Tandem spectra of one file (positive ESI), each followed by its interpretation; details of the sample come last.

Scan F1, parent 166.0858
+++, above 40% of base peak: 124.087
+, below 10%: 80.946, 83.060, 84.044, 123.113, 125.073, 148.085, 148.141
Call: Tentative composition C9H12NO2+. A better scan would help confirm this. tR 609 s.

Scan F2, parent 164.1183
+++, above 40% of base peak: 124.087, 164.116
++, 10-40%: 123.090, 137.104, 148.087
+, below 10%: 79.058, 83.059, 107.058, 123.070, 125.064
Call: Formula candidates: C9H14N3+ 0.32. Low-mass fragments fit 83.059 C4H7N2+. tR 588 s.

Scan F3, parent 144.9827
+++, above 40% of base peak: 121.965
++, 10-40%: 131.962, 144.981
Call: Likely inorganic or metal-containing ion. Confidence 0.80. tR 612 s.

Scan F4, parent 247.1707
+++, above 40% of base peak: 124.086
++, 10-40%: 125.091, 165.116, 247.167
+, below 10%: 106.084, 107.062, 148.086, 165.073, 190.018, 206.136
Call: Tentative composition C16H23O2+. A better scan would help confirm this. Some main peaks are unassigned, so the spectrum may be mixed. tR 590 s.

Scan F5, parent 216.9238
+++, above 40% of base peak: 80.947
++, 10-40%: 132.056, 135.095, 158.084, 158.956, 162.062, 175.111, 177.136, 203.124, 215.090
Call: Likely salt cluster ion: C2H2O4ClNa4+. A better scan would help confirm this. Confidence 0.95. tR 603 s.

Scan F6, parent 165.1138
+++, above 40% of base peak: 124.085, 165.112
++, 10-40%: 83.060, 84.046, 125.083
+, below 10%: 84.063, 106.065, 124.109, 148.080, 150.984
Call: Composition C8H13N4+; not identified further. A better scan would help confirm this. Some main peaks are unassigned, so the spectrum may be mixed. tR 621 s.

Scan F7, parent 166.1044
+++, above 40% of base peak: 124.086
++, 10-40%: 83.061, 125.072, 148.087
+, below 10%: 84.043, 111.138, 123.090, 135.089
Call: No confident match or formula. tR 597 s.

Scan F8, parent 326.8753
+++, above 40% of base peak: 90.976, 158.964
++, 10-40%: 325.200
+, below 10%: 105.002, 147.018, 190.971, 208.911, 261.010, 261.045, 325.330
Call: Likely salt cluster ion: C2H6O6Cl2Na4K+. Confidence 0.97. tR 608 s.

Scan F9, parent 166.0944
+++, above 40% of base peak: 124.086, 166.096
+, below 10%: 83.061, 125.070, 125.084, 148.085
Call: Low-mass fragments fit 124.086 C6H10N3+, 83.061 C4H7N2+. tR 618 s.

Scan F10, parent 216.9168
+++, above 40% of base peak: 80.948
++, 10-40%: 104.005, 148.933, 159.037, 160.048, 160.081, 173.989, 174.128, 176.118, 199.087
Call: Likely inorganic or metal-containing ion. A better scan would help confirm this. Confidence 0.71. tR 615 s.

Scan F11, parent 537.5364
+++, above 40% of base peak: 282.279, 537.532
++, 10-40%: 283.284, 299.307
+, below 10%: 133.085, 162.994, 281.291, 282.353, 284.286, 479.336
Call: Likely formula C34H68N2O2 ([M+H]+, ion C34H69N2O2+). Confidence 0.73. tR 630 s.
Peak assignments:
537.532 = precursor
282.279 = C18H36NO+
Possible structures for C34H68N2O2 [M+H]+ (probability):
N-[2-(hexadecanoylamino)ethyl]hexadecanamide, CCCCCCCCCCCCCCCC(=O)NCCNC(=O)CCCCCCCCCCCCCCC (0.38)
2-hexyl-N-[2-(2-hexyldecanoylamino)ethyl]decanamide, CCCCCCCCC(CCCCCC)C(=O)NCCNC(=O)C(CCCCCC)CCCCCCCC (0.03)
something else (0.59)

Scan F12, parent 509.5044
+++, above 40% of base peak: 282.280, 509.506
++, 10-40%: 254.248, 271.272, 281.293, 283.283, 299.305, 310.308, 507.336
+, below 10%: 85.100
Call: Tentatively N-[2-(tetradecanoylamino)ethyl]hexadecanamide, CCCCCCCCCCCCCCCC(=O)NCCNC(=O)CCCCCCCCCCCCC or a related isomer (C32H64N2O2, [M+H]+). A better scan would help confirm this. Confidence 0.59. tR 586 s.
Peak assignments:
509.506 = precursor
310.308 = C20H40NO+
299.305 = C18H39N2O+
282.280 = C18H36NO+
281.293 = C18H37N2+
254.248 = C16H32NO+
85.100 = C6H13+
Possible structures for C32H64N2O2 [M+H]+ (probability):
N-[2-(tetradecanoylamino)ethyl]hexadecanamide, CCCCCCCCCCCCCCCC(=O)NCCNC(=O)CCCCCCCCCCCCC (0.59)
something else (0.41)

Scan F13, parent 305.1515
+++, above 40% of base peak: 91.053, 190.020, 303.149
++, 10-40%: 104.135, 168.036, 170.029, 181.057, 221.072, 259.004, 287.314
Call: Low-mass fragments fit 91.053 C7H7+. tR 629 s.

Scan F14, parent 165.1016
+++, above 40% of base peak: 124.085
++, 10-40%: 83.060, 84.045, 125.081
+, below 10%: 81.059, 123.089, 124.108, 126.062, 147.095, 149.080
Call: Low-mass fragments fit 84.045 C4H6NO+, 83.060 C4H7N2+. tR 615 s.

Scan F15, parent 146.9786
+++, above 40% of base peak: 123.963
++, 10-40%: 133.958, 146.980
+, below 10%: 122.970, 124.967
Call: Likely inorganic or metal-containing ion. Confidence 0.80. tR 610 s.

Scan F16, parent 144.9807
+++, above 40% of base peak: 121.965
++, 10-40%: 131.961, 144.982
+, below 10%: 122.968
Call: Likely inorganic or metal-containing ion. Confidence 0.80. tR 596 s.

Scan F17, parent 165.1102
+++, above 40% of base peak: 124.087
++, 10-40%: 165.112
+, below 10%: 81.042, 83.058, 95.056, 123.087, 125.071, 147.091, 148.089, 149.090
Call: Not annotated. tR 599 s.

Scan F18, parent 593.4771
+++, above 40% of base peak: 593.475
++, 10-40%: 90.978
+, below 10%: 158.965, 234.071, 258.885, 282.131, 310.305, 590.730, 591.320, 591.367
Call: Tentative composition C36H65O6+. A better scan would help confirm this. tR 616 s.

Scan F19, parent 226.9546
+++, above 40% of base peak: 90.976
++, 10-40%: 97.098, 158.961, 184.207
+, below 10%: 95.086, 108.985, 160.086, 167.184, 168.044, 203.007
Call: Likely inorganic or metal-containing ion. A better scan would help confirm this. Confidence 0.67. tR 621 s.

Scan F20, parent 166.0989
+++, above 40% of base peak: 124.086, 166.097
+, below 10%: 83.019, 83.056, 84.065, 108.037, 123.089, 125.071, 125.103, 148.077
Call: Low-mass fragments fit 125.071 C6H9N2O+. tR 619 s.

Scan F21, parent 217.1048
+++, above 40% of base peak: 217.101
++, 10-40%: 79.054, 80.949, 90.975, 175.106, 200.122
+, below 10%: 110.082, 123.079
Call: Likely inorganic or metal-containing ion. A better scan would help confirm this. Confidence 0.77. tR 620 s.

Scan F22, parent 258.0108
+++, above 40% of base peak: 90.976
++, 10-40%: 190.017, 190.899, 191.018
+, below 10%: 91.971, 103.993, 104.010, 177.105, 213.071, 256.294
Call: Likely inorganic or metal-containing ion. Confidence 0.80. tR 622 s.

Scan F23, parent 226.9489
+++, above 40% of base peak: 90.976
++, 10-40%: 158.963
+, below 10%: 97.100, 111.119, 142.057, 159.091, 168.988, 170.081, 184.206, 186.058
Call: Likely inorganic or metal-containing ion. A better scan would help confirm this. Confidence 0.70. tR 591 s.

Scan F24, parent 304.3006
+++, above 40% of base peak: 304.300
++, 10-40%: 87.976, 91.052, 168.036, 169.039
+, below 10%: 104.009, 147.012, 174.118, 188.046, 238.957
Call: Tentative composition C21H38N+. A better scan would help confirm this. tR 596 s.

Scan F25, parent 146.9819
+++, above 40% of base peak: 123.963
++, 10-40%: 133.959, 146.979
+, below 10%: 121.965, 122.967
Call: Likely inorganic or metal-containing ion. Confidence 0.80. tR 622 s.

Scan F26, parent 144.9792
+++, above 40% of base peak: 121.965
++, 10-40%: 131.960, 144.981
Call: Likely inorganic or metal-containing ion. Confidence 0.80. tR 613 s.

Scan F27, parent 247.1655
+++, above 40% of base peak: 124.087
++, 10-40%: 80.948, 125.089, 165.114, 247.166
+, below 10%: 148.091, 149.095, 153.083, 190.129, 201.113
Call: Composition C12H19N6+; not identified further. A better scan would help confirm this. Confidence 0.92. tR 589 s.
Peak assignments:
247.166 = precursor
201.113 = C11H13N4+
165.114 = C8H13N4+
124.087 = C6H10N3+

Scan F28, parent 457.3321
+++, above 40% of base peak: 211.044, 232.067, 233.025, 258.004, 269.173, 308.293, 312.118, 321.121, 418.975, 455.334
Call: Tentative composition C29H45O4+. A better scan would help confirm this. tR 594 s.

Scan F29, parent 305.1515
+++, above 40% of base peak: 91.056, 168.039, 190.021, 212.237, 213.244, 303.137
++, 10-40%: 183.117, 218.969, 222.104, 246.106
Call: Unknown. tR 605 s.

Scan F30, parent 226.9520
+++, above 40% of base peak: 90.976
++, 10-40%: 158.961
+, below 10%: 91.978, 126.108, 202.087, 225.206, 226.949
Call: Likely salt cluster ion: C3HO4F3Na3+. Confidence 0.97. tR 627 s.

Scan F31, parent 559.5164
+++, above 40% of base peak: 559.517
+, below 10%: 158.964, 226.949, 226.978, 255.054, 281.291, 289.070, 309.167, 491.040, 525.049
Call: Tentative composition C34H68N2NaO2+. Another ion of the same compound would help confirm this. tR 629 s.

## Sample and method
Organism or sample type: Homo sapiens
Acquired on: maXis
Preparation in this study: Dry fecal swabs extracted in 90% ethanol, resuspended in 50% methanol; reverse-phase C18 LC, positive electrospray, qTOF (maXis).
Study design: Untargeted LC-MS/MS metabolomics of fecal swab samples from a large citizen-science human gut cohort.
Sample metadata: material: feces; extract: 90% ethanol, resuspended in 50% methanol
Project: AmericanGut3K dataset
Tags: Fecal
